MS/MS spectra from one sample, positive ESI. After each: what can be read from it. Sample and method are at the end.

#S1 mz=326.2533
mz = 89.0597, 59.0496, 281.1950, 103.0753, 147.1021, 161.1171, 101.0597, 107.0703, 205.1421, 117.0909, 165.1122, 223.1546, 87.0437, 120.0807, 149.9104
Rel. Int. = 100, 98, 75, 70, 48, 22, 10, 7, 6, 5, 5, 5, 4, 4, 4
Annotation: Best ion formula, uncertain: C15H36NO6+. RT = 161 s.
Assigned peaks: 59.0496 = C3H7O+; 87.0437 = C4H7O2+; 89.0597 = C4H9O2+; 101.0597 = C5H9O2+; 103.0753 = C5H11O2+; 107.0703 = C4H11O3+; 117.0909 = C6H13O2+; 147.1021 = C7H15O3+; 161.1171 = C8H17O3+; 165.1122 = C7H17O4+; 223.1546 = C10H23O5+; 281.1950 = C13H29O6+ (C2H7N lost)

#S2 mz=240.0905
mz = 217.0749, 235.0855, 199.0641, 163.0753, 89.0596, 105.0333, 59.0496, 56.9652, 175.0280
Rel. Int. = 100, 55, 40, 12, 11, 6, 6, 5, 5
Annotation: Likely metal adduct ion. RT = 163 s

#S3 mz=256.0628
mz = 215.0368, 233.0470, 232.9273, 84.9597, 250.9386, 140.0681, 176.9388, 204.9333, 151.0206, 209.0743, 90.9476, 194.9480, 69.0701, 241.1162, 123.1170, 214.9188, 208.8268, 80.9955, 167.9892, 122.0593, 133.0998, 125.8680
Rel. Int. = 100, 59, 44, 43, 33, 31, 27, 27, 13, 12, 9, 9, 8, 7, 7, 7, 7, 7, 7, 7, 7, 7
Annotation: Probably not a sample metabolite as such: iron adduct ion, FeC10H18NO3+. A better scan would help confirm this. RT = 164 s

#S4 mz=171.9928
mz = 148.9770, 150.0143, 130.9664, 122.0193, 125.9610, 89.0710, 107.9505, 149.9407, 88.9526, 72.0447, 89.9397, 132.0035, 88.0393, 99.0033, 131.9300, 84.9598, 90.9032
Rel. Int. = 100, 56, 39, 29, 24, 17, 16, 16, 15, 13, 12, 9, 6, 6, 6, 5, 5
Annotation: Likely inorganic or metal-containing ion. RT = 164 s

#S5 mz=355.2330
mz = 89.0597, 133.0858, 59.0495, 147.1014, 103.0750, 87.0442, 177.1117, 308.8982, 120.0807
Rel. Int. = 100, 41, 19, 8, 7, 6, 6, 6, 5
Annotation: Tentatively COCCOCCOCCOCCOCCOCCOCCCO or a related isomer (C16H34O8, [M+H]+). Class: Organooxygen compounds. RT = 167 s.
Assigned peaks: 59.0495 = C3H7O+; 87.0442 = C4H7O2+; 89.0597 = C4H9O2+; 103.0750 = C5H11O2+; 133.0858 = C6H13O3+; 147.1014 = C7H15O3+; 177.1117 = C8H17O4+
Candidates for C16H34O8 [M+H]+, with the chance of each: COCCOCCOCCOCCOCCOCCOCCOC: 0.23; COCCOCCOCCOCCOCCOCCOCCCO: 0.05; something else: 0.72

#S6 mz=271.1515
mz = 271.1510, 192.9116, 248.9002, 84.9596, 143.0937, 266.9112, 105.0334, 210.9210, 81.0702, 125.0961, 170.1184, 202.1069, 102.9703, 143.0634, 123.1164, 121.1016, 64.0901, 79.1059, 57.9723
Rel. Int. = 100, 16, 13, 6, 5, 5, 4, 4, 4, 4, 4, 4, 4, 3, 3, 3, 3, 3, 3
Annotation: Likely inorganic or metal-containing ion. A better scan would help confirm this. RT = 167 s

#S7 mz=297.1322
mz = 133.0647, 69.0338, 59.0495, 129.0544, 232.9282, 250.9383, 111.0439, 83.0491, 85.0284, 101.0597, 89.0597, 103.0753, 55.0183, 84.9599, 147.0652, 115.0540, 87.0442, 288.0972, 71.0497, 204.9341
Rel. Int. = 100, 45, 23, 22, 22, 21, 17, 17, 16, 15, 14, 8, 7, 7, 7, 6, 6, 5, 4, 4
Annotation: Best ion formula, uncertain: C15H21O6+. RT = 168 s.
Assigned peaks: 55.0183 = C3H3O+; 59.0495 = C3H7O+; 69.0338 = C4H5O+; 71.0497 = C4H7O+; 83.0491 = C5H7O+; 85.0284 = C4H5O2+; 87.0442 = C4H7O2+; 89.0597 = C4H9O2+; 101.0597 = C5H9O2+; 103.0753 = C5H11O2+; 111.0439 = C6H7O2+; 115.0540 = C9H7+; 129.0544 = C6H9O3+; 133.0647 = C9H9O+; 147.0652 = C6H11O4+

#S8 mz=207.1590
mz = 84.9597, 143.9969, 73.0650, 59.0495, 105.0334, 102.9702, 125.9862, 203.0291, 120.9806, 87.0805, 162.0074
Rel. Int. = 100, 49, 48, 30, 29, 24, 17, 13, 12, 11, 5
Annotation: Likely formula C10H22O4 ([M+H]+, ion C10H23O4+). Much of the strong signal is not assigned to this ion. RT = 168 s

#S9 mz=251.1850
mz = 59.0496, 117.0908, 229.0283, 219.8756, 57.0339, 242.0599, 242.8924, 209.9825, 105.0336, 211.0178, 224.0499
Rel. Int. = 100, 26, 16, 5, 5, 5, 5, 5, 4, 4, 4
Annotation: Tentatively Tetrapropylene glycol, CC(O)COC(C)COC(C)COC(C)CO (C12H26O5, [M+H]+). Class: Organooxygen compounds. RT = 169 s.
Assigned peaks: 57.0339 = C3H5O+; 59.0496 = C3H7O+; 117.0908 = C6H13O2+
Candidates for C12H26O5 [M+H]+, with the chance of each: Tetrapropylene glycol, CC(O)COC(C)COC(C)COC(C)CO: 0.50; CC(O)COCC(C)OC(C)COCC(C)O: 0.07; 1-[2-[2-(2-hydroxypropoxy)propoxy]propoxy]propan-2-ol, CC(O)COCC(C)OCC(C)OCC(C)O: 0.06; 3-[3-[3-(3-hydroxypropoxy)propoxy]propoxy]propan-1-ol, OCCCOCCCOCCCOCCCO: 0.04; something else: 0.33

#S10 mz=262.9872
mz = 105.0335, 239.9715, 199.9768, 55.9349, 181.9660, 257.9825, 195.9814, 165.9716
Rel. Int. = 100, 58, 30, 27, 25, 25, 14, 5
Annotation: Likely inorganic or metal-containing ion. RT = 170 s

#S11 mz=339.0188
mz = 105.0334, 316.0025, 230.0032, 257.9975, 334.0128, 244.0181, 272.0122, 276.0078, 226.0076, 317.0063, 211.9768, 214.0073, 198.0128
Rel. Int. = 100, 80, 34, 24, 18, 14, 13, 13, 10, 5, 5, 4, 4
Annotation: Probably not a sample metabolite as such: iron adduct ion, FeC16H13NO4+. RT = 170 s

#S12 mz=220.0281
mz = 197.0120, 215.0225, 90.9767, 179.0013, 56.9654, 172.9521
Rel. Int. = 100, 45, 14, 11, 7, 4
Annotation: Likely metal adduct ion. RT = 170 s

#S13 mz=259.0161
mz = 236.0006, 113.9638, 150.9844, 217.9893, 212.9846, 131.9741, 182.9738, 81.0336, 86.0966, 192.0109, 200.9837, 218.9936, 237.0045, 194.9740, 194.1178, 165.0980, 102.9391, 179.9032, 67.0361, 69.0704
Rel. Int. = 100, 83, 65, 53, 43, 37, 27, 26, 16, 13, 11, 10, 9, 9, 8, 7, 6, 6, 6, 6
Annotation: Likely inorganic or metal-containing ion. RT = 171 s

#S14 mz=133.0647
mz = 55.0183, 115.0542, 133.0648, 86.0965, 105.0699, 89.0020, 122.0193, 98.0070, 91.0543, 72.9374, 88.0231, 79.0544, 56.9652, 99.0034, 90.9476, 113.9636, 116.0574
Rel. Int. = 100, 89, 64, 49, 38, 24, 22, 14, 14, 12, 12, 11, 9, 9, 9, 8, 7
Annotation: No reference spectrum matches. No confident formula. Losses from the precursor: H2O to 115.0542, CO to 105.0699, C2H2O to 91.0543, C6H6 to 55.0183. By mass alone: 115.0542 C9H7+, 105.0699 C8H9+, 91.0543 C7H7+, 86.0965 C5H12N+, 79.0544 C6H7+, 55.0183 C3H3O+. RT = 171 s

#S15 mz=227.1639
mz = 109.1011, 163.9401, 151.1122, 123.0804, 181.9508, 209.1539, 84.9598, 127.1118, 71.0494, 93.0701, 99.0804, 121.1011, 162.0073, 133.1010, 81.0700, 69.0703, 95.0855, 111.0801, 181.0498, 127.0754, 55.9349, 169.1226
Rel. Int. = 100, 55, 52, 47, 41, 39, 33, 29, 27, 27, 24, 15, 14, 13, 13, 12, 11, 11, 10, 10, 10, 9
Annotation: Likely formula C13H22O3 ([M+H]+, ion C13H23O3+). A better scan would help confirm this. RT = 175 s.
Assigned peaks: 69.0703 = C5H9+; 71.0494 = C4H7O+; 81.0700 = C6H9+; 93.0701 = C7H9+; 95.0855 = C7H11+; 99.0804 = C6H11O+; 109.1011 = C8H13+; 111.0801 = C7H11O+; 121.1011 = C9H13+; 123.0804 = C8H11O+; 127.0754 = C7H11O2+; 127.1118 = C8H15O+; 133.1010 = C10H13+ (C3H10O3 lost); 151.1122 = C10H15O+ (C3H8O2 lost); 169.1226 = C10H17O2+ (C3H6O lost); 209.1539 = C13H21O2+ (H2O lost)
Candidates for C13H22O3 [M+H]+, with the chance of each: 6,6-dimethyl-2,5,10-undecanetrione, CC(=O)CCCC(C)(C)C(=O)CCC(C)=O: 0.17; something else: 0.83

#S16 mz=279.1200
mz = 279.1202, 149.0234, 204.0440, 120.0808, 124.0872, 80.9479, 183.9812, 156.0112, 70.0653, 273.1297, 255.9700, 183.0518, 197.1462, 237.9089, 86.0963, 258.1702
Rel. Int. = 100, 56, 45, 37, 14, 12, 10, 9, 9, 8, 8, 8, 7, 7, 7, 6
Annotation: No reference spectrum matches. No confident formula. By mass alone: 120.0808 C8H10N+, 86.0963 C5H12N+, 70.0653 C4H8N+. RT = 176 s

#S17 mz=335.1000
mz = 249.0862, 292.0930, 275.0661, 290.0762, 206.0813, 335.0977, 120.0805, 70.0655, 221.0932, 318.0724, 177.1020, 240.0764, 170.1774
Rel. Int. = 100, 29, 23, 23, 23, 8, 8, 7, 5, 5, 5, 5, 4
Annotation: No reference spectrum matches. Formula candidates: C14H15N4O6+ 0.15; C13H20ClN2O6+ 0.10. By mass alone: 120.0805 C8H10N+, 70.0655 C4H8N+. RT = 177 s

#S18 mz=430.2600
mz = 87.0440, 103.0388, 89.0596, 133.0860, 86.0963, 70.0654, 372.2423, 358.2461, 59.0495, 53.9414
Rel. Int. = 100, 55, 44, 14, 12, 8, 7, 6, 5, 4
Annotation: Probably not a sample metabolite as such: magnesium adduct ion, MgC16H39N4O6Na+. RT = 177 s

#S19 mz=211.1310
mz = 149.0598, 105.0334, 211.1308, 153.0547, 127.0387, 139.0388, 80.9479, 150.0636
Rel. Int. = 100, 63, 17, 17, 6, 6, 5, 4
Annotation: Likely formula C12H18O3 ([M+H]+, ion C12H19O3+). RT = 179 s.
Assigned peaks: 105.0334 = C7H5O+; 127.0387 = C6H7O3+ (C6H12 lost); 139.0388 = C7H7O3+ (C5H12 lost); 149.0598 = C9H9O2+ (C3H10O lost); 153.0547 = C8H9O3+ (C4H10 lost); 211.1308 = C12H19O3+ precursor

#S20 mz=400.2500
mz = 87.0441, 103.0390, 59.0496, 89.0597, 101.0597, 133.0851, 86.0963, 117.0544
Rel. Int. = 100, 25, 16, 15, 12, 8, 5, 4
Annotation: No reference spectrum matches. Formula candidates: C21H38NO4S+ 0.46; C24H34NO4+ 0.22. By mass alone: 103.0390 C4H7O3+, 89.0597 C4H9O2+, 87.0441 C4H7O2+, 86.0963 C5H12N+, 59.0496 C3H7O+. RT = 185 s

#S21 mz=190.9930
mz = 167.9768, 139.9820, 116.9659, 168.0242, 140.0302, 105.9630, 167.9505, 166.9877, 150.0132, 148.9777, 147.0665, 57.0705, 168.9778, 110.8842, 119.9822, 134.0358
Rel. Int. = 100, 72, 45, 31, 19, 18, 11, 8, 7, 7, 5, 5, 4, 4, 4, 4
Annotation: Likely inorganic or metal-containing ion. RT = 186 s

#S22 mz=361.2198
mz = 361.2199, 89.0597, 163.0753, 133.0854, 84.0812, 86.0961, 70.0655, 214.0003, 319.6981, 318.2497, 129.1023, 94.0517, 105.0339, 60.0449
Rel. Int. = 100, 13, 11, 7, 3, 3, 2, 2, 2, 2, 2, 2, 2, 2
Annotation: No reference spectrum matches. No confident formula. By mass alone: 89.0597 C4H9O2+, 86.0961 C5H12N+, 84.0812 C5H10N+, 70.0655 C4H8N+, 60.0449 C2H6NO+. RT = 190 s

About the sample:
Source: Homo sapiens
MS platform: Q Exactive
Preparation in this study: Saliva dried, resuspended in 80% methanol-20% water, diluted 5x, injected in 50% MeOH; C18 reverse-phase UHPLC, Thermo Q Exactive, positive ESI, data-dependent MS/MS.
This injection: time: 10:00 h; material: saliva; extract: 80% methanol
Project: SEED - Saliva Dataset
Keywords: saliva, human, SEED
